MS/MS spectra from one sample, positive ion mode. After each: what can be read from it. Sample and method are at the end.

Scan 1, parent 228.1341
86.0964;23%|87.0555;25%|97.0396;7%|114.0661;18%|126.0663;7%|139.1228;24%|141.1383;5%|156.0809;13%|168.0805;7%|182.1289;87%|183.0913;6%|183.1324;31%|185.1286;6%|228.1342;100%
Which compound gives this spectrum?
Losses from the precursor: CH2O2 to 182.1289. C10H18N3O3+; most likely C10H17N3O3 as [M+H]+. No structure assigned. Likely class: Carboxylic acids and derivatives. Estimated probability 0.89. It comes off at 44 s.

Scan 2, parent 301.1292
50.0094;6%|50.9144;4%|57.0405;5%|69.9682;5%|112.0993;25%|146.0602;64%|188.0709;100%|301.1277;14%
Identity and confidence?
Candidate ion formulas, none certain: C15H17N4O3+ (72% of fragment height). The first would be C15H16N4O3 as [M+H]+. It comes off at 88 s.

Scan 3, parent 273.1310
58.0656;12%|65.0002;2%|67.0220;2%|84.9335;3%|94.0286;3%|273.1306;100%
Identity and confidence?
Small ions: 94.0286 C5H4NO+, 58.0656 C3H8N+. It comes off at 135 s.

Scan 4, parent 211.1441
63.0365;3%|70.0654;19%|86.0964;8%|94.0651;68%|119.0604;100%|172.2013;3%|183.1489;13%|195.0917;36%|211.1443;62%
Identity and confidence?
Losses from the precursor: CO to 183.1489. Ion formula C11H19N2O2+; adduct and structure open. It comes off at 149 s.

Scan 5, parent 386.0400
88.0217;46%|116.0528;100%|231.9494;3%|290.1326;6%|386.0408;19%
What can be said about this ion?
Candidate ion formulas, none certain: C23H13ClNOS+ (71% of fragment height). It comes off at 173 s.

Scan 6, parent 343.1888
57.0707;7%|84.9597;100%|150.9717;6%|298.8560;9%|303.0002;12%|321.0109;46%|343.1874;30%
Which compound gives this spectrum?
Ion formula C14H32O7P+; adduct and structure open. This scan alone may not settle the call. Much of the strong signal is not assigned to this ion. It comes off at 284 s.

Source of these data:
Source: Mus musculus
MS platform: Q Exactive
Preparation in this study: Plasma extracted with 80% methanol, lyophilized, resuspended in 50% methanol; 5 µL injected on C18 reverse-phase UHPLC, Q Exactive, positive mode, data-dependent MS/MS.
Material: blood plasma
Method: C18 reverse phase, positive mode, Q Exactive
Time: day 64
Latitude and longitude as deposited: 40.10 N, 107.25 W
Treatment: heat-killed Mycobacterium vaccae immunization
Strain: C57BL/6N
Social defeat: yes
Setting: chronic disruption of rhythms
Dataset: ONR Primary - plasma
Tags: GNPS, sleep, metabolomics
